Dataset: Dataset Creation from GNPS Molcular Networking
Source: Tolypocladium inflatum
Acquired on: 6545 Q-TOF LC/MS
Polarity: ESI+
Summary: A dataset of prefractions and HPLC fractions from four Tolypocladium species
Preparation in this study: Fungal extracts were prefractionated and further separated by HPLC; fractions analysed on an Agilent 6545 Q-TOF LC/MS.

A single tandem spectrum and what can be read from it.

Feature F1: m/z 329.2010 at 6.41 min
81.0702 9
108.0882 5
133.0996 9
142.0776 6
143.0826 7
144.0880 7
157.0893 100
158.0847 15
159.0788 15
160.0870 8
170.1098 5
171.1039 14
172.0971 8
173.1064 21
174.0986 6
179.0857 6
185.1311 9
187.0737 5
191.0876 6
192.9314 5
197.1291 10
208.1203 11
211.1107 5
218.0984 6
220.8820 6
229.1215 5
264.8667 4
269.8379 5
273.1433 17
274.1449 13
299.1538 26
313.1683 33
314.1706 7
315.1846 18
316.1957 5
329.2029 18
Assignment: Tentative composition C23H25N2+. Confidence 0.66.
Peaks: 81.0702 = C6H9+ | 157.0893 = C11H11N+• | 158.0847 = C10H10N2+• | 171.1039 = C12H13N+• | 179.0857 = C14H11+ | 299.1538 = C21H19N2+ | 329.2029 = C23H25N2+ (precursor)
